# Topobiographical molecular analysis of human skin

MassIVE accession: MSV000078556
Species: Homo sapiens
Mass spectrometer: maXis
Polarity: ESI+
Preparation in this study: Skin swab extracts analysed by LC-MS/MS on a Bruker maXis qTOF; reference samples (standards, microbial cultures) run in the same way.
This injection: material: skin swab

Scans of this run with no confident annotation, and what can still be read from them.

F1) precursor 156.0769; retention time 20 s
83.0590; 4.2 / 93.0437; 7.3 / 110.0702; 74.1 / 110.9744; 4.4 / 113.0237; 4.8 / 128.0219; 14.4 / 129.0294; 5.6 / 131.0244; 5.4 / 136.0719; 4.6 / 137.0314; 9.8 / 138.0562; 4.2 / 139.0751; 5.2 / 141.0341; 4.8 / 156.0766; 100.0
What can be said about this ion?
Likely formula C6H9N3O2 ([M+H]+, ion C6H10N3O2+).
Candidates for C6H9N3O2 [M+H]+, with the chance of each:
- histidine, NC(Cc1c[nH]cn1)C(=O)O: 0.35
- other: 0.65
Annotated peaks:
- 156.0766 precursor
- 110.0702 C5H8N3+ (loss of CH2O2)
- 93.0437 C5H5N2+ (loss of CH5NO2)
- 83.0590 C4H7N2+ (loss of C2H3NO2)

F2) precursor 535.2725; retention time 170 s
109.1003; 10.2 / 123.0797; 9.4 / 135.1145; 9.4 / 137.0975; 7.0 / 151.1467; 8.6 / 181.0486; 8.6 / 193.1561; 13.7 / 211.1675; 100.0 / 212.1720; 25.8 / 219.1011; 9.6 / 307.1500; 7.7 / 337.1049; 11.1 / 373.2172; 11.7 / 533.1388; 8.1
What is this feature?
Tentative composition C25H43O12+.
Annotated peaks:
- 373.2172 C19H33O7+ (loss of C6H10O5)
- 219.1011 C13H15O3+
- 211.1675 C13H23O2+
- 193.1561 C13H21O+
- 181.0486 C9H9O4+
- 151.1467 C11H19+
- 135.1145 C10H15+
- 123.0797 C8H11O+
- 109.1003 C8H13+

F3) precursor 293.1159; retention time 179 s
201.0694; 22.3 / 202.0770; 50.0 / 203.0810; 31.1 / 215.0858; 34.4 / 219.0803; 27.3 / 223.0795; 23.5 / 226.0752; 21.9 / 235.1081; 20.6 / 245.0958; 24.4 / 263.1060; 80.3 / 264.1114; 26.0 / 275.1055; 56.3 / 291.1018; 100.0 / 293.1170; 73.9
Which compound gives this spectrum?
Tentative composition C19H17O3+.
Candidates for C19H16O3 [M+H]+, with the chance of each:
- Cc1cc2c3c(ccc2c2ccccc12)C(O)C(O)C1OC31: 0.14
- other: 0.86
Annotated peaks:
- 293.1170 precursor
- 275.1055 C19H15O2+ (loss of H2O)
- 263.1060 C18H15O2+ (loss of CH2O)
- 245.0958 C18H13O+ (loss of CH4O2)
- 235.1081 C17H15O+ (loss of C2H2O2)
- 219.0803 C16H11O+ (loss of C3H6O2)
- 215.0858 C17H11+ (loss of C2H6O3)
- 201.0694 C16H9+ (loss of C3H8O3)

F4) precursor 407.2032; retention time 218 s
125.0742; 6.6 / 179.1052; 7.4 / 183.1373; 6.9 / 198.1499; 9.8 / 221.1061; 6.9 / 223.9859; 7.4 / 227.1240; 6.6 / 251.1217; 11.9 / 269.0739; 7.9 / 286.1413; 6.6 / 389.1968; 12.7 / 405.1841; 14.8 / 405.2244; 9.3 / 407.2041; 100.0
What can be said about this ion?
Tentative composition C20H32NaO7+. The call may need more than this one scan.

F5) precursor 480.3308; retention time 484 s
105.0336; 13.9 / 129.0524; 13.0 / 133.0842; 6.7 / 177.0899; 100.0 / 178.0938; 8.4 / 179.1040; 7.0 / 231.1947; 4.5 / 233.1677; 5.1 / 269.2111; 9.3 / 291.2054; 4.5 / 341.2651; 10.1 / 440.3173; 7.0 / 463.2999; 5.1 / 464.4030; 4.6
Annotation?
Likely formula C27H42O6 ([M+NH4]+, ion C27H46NO6+). A better scan would help confirm this.
Annotated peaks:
- 463.2999 C27H43O6+ (loss of NH3)
- 341.2651 C20H37O4+ (loss of C7H9NO2)
- 269.2111 C16H29O3+
- 231.1947 C13H27O3+
- 179.1040 C11H15O2+
- 177.0899 C11H13O2+
- 129.0524 C6H9O3+
- 105.0336 C7H5O+

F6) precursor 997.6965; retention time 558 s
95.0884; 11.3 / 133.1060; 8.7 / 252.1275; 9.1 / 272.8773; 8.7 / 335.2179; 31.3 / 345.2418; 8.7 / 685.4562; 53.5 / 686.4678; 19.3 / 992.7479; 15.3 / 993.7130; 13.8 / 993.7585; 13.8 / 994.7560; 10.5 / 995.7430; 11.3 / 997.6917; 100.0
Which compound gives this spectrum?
Tentative composition C57H98NaO12+.
